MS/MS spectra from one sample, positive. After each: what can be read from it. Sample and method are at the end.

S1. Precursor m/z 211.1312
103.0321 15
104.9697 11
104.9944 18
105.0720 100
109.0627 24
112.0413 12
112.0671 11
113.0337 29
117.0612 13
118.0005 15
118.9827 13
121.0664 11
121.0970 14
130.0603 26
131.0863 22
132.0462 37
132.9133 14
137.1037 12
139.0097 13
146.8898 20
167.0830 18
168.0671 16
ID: Unassigned. RT 1082 s.

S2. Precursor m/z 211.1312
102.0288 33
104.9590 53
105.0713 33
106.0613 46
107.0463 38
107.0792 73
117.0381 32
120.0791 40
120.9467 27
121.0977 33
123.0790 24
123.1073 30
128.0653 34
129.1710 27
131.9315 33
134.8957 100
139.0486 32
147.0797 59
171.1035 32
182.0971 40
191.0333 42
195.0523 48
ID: No confident match or formula. RT 1046 s.

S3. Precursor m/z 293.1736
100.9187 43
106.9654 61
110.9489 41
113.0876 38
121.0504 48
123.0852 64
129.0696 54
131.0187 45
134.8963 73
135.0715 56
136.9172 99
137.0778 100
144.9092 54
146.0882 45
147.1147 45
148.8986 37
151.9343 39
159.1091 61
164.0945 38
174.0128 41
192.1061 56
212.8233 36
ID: Neutral losses: C6H10O4 to 147.1147. By mass alone: 129.0696 C10H9+. RT 1043 s.

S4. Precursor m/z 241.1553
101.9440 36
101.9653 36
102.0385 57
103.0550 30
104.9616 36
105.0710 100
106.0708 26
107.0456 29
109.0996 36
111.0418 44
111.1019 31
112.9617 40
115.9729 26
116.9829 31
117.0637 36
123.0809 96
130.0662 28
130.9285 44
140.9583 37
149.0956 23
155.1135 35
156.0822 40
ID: Ion formula probably C12H21N2O3+. A better scan would help confirm this. Much of the strong signal is not assigned to this ion. RT 1058 s.

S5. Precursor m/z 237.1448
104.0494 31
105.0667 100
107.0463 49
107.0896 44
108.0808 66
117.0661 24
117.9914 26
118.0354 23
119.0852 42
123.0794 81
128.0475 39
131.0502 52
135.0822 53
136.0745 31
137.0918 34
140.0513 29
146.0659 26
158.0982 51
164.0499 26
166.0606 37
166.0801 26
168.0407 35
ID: By mass alone: 117.0661 C4H9N2O2+. RT 1066 s.

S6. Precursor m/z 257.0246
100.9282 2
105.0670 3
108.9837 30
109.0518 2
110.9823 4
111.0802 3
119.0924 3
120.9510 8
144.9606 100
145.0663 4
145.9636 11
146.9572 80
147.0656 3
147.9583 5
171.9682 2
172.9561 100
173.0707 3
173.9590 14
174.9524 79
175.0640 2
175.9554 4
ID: Reads as inorganic or metal-containing ion. Estimated probability 0.80. RT 1067 s.

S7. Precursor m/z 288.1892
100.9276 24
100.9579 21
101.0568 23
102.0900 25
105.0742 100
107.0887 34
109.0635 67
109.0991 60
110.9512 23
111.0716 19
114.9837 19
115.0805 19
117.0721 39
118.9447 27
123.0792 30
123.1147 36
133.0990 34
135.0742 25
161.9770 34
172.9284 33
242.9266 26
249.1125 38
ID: No annotation. RT 1074 s.

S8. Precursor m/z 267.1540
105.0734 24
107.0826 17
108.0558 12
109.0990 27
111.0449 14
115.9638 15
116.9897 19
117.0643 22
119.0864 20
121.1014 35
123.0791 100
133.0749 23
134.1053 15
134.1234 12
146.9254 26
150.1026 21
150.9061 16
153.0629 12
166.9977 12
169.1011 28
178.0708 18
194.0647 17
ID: By mass alone: 121.1014 C9H13+, 119.0864 C9H11+. RT 1068 s.

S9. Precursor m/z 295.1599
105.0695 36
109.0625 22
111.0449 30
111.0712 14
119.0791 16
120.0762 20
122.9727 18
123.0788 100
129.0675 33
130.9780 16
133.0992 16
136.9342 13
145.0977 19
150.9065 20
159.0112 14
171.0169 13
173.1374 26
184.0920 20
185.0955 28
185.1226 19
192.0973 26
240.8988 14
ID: No confident match or formula. RT 1056 s.

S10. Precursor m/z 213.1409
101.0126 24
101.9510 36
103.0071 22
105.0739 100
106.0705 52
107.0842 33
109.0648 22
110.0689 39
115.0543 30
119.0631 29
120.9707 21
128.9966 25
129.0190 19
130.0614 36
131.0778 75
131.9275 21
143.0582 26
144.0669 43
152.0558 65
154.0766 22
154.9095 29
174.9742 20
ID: Not annotated. RT 1061 s.

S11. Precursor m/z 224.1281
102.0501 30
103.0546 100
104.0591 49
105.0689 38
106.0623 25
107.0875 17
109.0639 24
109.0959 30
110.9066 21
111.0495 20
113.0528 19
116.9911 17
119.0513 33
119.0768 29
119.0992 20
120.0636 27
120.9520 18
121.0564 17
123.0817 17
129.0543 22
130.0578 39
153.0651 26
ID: Ion formula probably C12H18NO3+. Much of the strong signal is not assigned to this ion. RT 1076 s.

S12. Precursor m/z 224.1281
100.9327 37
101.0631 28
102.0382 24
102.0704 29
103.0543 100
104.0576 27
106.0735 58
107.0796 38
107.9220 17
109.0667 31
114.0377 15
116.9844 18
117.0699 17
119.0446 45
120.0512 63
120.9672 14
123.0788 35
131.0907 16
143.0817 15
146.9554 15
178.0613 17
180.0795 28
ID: Ion formula probably C12H18NO3+. Much of the strong signal is not assigned to this ion. RT 1049 s.

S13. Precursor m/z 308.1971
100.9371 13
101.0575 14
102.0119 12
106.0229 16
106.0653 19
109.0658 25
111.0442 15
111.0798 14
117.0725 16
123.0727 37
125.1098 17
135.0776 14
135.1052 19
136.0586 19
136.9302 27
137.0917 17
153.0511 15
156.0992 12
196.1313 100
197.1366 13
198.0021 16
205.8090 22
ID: By mass alone: 111.0442 C6H7O2+, 106.0653 C7H8N+. RT 1054 s.

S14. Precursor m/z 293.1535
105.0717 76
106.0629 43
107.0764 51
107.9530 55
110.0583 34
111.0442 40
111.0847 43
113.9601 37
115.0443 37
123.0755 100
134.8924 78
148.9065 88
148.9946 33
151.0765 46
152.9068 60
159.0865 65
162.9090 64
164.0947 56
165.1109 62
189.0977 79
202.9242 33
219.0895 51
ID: By mass alone: 111.0442 C6H7O2+. RT 1073 s.

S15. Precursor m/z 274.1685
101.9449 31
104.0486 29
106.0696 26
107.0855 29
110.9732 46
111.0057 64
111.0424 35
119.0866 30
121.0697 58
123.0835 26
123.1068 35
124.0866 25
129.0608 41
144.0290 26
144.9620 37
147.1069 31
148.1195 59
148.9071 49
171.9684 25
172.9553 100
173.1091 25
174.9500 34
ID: By mass alone: 124.0866 C6H10N3+, 107.0855 C8H11+. RT 1042 s.

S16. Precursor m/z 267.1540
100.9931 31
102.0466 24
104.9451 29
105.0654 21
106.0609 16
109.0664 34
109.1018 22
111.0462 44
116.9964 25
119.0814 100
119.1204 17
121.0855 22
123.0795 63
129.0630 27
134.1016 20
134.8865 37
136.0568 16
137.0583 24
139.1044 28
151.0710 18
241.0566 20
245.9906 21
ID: By mass alone: 121.0855 C5H13O3+, 119.0814 C4H11N2O2+, 109.1018 C8H13+, 105.0654 C3H9N2O2+. RT 1037 s.

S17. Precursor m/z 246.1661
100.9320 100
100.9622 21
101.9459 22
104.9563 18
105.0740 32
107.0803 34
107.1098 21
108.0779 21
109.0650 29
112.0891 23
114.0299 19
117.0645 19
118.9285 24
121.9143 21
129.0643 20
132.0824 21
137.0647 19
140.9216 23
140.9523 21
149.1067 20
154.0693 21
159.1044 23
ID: Unassigned. RT 1064 s.

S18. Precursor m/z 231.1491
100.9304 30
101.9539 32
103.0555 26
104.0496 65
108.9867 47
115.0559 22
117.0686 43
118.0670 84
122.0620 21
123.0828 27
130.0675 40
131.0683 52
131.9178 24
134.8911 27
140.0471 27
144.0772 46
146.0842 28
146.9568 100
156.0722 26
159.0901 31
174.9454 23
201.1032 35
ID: Ion formula probably C14H19N2O+. Much of the strong signal is not assigned to this ion. RT 1077 s.

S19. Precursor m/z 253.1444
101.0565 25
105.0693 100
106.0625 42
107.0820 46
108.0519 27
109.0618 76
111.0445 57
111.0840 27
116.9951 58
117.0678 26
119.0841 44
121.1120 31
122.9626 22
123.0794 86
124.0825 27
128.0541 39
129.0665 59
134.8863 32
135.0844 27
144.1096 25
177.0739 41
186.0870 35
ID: By mass alone: 111.0445 C6H7O2+, 105.0693 C8H9+. RT 1039 s.

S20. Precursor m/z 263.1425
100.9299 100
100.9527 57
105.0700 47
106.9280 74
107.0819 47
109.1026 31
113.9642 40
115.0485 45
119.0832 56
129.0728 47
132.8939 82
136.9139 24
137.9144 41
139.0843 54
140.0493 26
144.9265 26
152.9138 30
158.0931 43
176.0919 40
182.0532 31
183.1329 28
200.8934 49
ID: By mass alone: 105.0700 C8H9+. RT 1065 s.

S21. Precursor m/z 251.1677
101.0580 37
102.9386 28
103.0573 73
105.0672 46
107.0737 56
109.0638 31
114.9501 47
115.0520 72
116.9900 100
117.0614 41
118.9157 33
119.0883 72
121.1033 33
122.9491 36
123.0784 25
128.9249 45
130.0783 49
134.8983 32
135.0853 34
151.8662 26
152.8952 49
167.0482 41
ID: No confident match or formula. RT 1045 s.

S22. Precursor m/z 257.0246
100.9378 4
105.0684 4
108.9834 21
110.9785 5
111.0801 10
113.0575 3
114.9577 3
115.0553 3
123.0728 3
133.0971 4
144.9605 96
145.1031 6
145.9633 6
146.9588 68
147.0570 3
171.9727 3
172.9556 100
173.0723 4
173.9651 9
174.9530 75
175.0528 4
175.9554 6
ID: Reads as inorganic or metal-containing ion. Estimated probability 0.80. RT 1040 s.

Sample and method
Listed for the study as a whole: rat, mouse
Instrument: 6530 QTOF/MS
Preparation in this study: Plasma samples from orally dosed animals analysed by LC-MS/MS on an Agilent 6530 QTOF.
Material: plasma
Study: sildenafil oral dosing in vivo data at rat, mouse
Keywords: sildenafil, in vivo, oral dosing, rat, mouse
